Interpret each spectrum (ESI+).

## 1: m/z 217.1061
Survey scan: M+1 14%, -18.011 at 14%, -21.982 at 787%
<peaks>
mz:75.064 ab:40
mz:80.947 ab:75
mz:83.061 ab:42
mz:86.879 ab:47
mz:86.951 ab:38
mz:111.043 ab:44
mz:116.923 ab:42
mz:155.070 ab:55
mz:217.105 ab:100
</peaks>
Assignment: Tentative composition C10H17O5+. A better scan would help confirm this. Much of the strong signal is not assigned to this ion. RT 712 s. Energy setting: 35.

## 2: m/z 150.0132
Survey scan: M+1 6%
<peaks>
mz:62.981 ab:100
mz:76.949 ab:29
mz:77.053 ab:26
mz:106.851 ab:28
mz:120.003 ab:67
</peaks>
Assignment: Reads as inorganic or metal-containing ion. RT 648 s. Energy setting: 35.

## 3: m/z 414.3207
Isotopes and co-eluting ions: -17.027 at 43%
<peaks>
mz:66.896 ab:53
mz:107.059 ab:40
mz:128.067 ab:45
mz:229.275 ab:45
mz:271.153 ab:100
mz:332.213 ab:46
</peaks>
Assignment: Ion formula C23H44NO5+; adduct and structure open. A better scan would help confirm this. RT 723 s. Energy setting: 35.

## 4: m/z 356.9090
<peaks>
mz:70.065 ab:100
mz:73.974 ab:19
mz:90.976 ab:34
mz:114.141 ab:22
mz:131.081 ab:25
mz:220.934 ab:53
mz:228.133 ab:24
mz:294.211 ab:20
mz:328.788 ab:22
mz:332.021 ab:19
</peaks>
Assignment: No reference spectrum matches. Formula: undetermined. RT 632 s. Energy setting: 35.

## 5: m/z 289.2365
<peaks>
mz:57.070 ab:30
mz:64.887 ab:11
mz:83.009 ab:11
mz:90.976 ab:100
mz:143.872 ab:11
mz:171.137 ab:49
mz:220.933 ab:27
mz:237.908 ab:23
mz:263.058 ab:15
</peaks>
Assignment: Ion C16H33O4+, likely [M+H]+ of C16H32O4; structure open. Much of the strong signal is not assigned to this ion. The spectrum may be mixed. RT 662 s. Energy setting: 35.

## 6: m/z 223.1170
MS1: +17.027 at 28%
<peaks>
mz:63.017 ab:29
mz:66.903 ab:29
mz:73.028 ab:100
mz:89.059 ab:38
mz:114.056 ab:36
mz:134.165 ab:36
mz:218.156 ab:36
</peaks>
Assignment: Tentative composition C9H19O6+. Much of the strong signal is not assigned to this ion. RT 690 s. Energy setting: 35.

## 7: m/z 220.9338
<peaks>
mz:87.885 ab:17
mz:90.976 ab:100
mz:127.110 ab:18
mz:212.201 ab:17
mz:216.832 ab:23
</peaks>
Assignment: Reads as inorganic or metal-containing ion. RT 717 s. Energy setting: 35.

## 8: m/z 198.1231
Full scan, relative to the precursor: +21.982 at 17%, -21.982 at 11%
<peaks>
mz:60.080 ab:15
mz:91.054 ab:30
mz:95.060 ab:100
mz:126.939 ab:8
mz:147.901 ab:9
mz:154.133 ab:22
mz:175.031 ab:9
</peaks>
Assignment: [M+H]+ of C9H15N3O2; best candidate, uncertain: Hercynine, C[N+](C)(C)C(Cc1cnc[nH]1)C(=O)[O-]. RT 644 s. Energy setting: 35.
Candidates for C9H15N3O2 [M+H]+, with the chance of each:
Hercynine, C[N+](C)(C)C(Cc1cnc[nH]1)C(=O)[O-], p=63%
none of these, p=37%
Peak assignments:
154.133 C8H16N3+
95.060 C5H7N2+
91.054 C7H7+
60.080 C3H10N+

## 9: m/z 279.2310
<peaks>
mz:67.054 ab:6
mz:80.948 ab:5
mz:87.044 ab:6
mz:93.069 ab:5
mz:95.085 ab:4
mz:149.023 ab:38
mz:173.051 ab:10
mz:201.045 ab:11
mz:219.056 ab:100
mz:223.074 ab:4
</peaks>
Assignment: Ion formula C18H31O2+; adduct and structure open. This ion alone may not settle the call. The spectrum may be mixed. RT 696 s. Energy setting: 35.

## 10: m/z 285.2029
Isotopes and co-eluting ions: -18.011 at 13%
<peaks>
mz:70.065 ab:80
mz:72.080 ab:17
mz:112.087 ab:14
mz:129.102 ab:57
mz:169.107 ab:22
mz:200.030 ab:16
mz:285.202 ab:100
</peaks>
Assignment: Ion C12H25N6O2+, likely [M+H]+ of C12H24N6O2; structure open. Likely class: Carboxylic acids and derivatives. A better scan would help confirm this. RT 648 s. Energy setting: 35.
Candidates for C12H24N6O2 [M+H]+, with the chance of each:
N=C(N)NCCCCNC(=O)C1CCCN1C(=O)CN (in silico), p=20%
none of these, p=80%
Peak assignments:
285.202 C12H25N6O2+ (precursor)
169.107 C7H13N4O+
129.102 C6H13N2O+
112.087 C5H10N3+
72.080 C4H10N+
70.065 C4H8N+

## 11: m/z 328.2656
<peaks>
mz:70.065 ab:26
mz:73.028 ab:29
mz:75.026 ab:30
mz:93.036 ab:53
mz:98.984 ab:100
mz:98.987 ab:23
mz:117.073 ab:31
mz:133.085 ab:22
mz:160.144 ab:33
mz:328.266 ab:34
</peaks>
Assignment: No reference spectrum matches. Formula: undetermined. The spectrum may be mixed. RT 657 s. Energy setting: 35.

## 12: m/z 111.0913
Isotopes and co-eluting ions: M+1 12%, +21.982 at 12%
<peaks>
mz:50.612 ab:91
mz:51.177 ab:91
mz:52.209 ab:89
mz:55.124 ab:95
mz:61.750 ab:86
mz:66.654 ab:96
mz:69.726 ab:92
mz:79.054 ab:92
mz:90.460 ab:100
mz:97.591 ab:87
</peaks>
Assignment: Ion formula C6H11N2+; adduct and structure open. A better scan would help confirm this. Much of the strong signal is not assigned to this ion. RT 731 s. Energy setting: 35.

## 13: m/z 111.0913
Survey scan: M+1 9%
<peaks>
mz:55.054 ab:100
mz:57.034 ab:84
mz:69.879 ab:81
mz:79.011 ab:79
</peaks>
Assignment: Ion formula C6H11N2+; adduct and structure open. Much of the strong signal is not assigned to this ion. RT 696 s. Energy setting: 35.

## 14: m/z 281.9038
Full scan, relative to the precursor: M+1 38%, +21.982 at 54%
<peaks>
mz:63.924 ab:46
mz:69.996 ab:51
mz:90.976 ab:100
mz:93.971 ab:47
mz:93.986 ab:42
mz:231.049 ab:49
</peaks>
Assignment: Reads as inorganic or metal-containing ion. RT 654 s. Energy setting: 35.

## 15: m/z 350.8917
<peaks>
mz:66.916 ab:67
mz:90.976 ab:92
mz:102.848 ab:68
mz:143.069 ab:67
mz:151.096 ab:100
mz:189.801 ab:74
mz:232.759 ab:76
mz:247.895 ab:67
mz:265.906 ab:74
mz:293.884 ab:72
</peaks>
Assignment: Reads as inorganic or metal-containing ion. RT 734 s. Energy setting: 35.

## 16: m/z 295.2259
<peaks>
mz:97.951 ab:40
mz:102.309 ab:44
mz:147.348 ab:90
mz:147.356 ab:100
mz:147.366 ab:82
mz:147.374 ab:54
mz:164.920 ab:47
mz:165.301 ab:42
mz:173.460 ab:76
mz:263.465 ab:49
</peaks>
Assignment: Ion formula C18H31O3+; adduct and structure open. A better scan would help confirm this. Much of the strong signal is not assigned to this ion. The spectrum may be mixed. RT 701 s. Energy setting: 35.

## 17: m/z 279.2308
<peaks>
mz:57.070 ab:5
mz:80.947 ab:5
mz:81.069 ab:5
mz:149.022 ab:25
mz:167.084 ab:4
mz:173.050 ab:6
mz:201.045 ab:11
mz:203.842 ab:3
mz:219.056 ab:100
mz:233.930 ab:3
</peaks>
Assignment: Tentative composition C18H31O2+. This ion alone may not settle the call. Much of the strong signal is not assigned to this ion. The spectrum may be mixed. RT 625 s. Energy setting: 35.

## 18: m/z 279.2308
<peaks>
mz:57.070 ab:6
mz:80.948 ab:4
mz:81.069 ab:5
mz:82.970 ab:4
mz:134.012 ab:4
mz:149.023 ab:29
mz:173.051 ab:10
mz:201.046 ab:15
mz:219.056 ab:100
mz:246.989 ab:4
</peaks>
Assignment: Ion formula C18H31O2+; adduct and structure open. This ion alone may not settle the call. Much of the strong signal is not assigned to this ion. The spectrum may be mixed. RT 651 s. Energy setting: 35.

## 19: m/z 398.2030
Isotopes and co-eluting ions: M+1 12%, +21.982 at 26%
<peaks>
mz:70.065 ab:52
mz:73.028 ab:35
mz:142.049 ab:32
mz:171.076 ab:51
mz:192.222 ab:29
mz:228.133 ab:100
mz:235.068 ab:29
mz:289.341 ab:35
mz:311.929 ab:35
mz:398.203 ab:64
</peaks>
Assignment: Ion C17H28N5O6+, likely [M+H]+ of C17H27N5O6; structure open. Likely class: Carboxylic acids and derivatives. A better scan would help confirm this. RT 642 s. Energy setting: 35.
Peak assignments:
398.203 C17H28N5O6+ (precursor)
235.068 C9H9N5O3+•
228.133 C10H18N3O3+
171.076 C7H11N2O3+
142.049 C6H8NO3+
73.028 C3H5O2+
70.065 C4H8N+

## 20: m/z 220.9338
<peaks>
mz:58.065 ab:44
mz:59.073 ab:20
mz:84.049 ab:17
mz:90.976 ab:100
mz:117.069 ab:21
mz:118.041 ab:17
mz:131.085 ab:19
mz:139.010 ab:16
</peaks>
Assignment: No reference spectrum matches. Formula: undetermined. RT 666 s. Energy setting: 35.

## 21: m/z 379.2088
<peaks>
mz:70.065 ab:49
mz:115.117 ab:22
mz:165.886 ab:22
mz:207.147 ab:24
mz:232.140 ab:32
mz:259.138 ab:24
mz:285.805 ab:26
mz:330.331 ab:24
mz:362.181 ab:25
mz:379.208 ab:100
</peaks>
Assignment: Ion formula C17H27N6O4+; adduct and structure open. A better scan would help confirm this. RT 648 s. Energy setting: 35.

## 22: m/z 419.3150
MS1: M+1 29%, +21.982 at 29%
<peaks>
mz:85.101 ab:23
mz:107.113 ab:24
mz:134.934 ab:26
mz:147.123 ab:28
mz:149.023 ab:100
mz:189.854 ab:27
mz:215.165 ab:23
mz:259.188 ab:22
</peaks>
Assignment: [M+H]+ of C26H42O4; a weak lead is Diisononyl phthalate, CC(C)CCCCCCOC(=O)c1ccccc1C(=O)OCCCCCCC(C)C or something close to it. Likely class: Benzene and substituted derivatives. RT 635 s. Energy setting: 35.
Candidates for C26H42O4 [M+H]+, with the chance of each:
Diisononyl phthalate, CC(C)CCCCCCOC(=O)c1ccccc1C(=O)OCCCCCCC(C)C, p=52%
none of these, p=48%
Peak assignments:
259.188 C14H27O4+
149.023 C8H5O3+
85.101 C6H13+

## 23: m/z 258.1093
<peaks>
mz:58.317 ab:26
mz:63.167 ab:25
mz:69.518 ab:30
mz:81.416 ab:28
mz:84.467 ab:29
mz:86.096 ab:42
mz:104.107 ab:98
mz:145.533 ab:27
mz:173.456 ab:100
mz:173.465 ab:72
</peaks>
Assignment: Ion formula C8H21NO6P+; adduct and structure open. A better scan would help confirm this. Much of the strong signal is not assigned to this ion. RT 644 s. Energy setting: 35.

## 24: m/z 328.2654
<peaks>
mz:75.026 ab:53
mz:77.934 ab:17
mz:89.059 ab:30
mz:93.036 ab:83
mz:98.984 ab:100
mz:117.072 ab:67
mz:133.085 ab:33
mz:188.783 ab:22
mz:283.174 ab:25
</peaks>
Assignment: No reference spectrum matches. Formula: undetermined. The spectrum may be mixed. RT 722 s. Energy setting: 35.

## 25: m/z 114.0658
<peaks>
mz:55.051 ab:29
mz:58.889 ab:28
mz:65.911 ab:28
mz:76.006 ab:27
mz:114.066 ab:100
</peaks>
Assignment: Ion formula C4H8N3O+; adduct and structure open. A better scan would help confirm this. RT 683 s. Energy setting: 35.

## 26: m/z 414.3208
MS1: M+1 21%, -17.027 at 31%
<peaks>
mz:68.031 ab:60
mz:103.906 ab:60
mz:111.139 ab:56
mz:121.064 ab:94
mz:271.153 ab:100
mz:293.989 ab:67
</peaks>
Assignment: Ion formula C23H44NO5+; adduct and structure open. A better scan would help confirm this. Much of the strong signal is not assigned to this ion. RT 686 s. Energy setting: 35.

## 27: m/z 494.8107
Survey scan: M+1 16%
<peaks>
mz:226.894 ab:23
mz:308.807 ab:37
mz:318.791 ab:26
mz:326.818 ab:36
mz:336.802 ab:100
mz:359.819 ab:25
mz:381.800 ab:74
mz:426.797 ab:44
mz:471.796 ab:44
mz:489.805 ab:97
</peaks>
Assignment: Reads as inorganic or metal-containing ion. RT 720 s. Energy setting: 35.

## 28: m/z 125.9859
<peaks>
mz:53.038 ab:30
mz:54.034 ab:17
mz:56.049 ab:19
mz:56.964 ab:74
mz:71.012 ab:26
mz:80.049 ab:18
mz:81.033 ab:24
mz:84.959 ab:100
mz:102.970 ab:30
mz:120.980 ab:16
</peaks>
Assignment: Likely calcium adduct ion: CaC3H4NO2+. The spectrum may be mixed. RT 668 s. Energy setting: 35.

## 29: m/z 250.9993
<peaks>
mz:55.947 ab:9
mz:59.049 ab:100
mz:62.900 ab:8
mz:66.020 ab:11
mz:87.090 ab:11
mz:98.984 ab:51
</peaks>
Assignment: [M+H]+ of C6H13Cl2O4P; best candidate, uncertain: Bis-(1-chloro-2-propyl) phosphate, CC(CCl)OP(=O)(O)OC(C)CCl. The spectrum may be mixed. RT 710 s. Energy setting: 35.
Candidates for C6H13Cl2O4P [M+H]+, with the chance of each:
Bis-(1-chloro-2-propyl) phosphate, CC(CCl)OP(=O)(O)OC(C)CCl, p=57%
none of these, p=43%
Peak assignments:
59.049 C3H7O+

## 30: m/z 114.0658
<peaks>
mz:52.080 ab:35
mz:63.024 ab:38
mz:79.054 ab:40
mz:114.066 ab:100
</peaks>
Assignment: Tentative composition C4H8N3O+. A better scan would help confirm this. The spectrum may be mixed. RT 630 s. Energy setting: 35.

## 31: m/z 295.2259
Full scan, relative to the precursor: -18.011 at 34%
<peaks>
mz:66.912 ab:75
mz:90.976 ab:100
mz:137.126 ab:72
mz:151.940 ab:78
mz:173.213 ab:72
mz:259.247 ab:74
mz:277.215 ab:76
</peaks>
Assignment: Tentative composition C18H31O3+. Much of the strong signal is not assigned to this ion. RT 629 s. Energy setting: 35.

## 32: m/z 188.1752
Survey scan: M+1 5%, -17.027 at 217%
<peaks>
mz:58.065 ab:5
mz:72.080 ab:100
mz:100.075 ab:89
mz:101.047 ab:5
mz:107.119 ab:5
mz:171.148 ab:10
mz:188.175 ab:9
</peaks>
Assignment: [M+H]+ of C9H21N3O; best candidate, uncertain: N1-Acetylspermidine, CC(=O)NCCCNCCCCN. Likely class: Carboximidic acids and derivatives. RT 649 s. Energy setting: 35.
Candidates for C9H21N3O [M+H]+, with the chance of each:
N1-Acetylspermidine, CC(=O)NCCCNCCCCN, p=51%
N8-Acetylspermidine, CC(=O)NCCCCNCCCN, p=6%
none of these, p=43%
Peak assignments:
188.175 C9H22N3O+ (precursor)
171.148 C9H19N2O+
100.075 C5H10NO+
72.080 C4H10N+
58.065 C3H8N+

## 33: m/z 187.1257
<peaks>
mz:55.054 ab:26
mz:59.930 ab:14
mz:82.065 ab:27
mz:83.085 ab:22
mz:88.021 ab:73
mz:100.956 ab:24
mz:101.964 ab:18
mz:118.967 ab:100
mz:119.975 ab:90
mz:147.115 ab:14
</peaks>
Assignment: Ion formula C9H19N2S+; adduct and structure open. A better scan would help confirm this. Much of the strong signal is not assigned to this ion. The spectrum may be mixed. RT 640 s. Energy setting: 35.

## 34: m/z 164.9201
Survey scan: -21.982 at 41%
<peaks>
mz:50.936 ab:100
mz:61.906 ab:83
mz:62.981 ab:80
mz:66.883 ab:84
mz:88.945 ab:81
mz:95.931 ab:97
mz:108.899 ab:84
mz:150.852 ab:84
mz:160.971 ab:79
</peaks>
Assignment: Reads as inorganic or metal-containing ion. RT 672 s. Energy setting: 35.

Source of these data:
Organism: Homo sapiens
MS platform: Obitrap ID-X Tribrid
Time: 2-10 days (fresh, pre-placement)
Method: HILIC, positive ESI, metabolomics
Clinical group: deceased body donor
Decomposition stage: Fresh
Material: tibial bone
Dataset: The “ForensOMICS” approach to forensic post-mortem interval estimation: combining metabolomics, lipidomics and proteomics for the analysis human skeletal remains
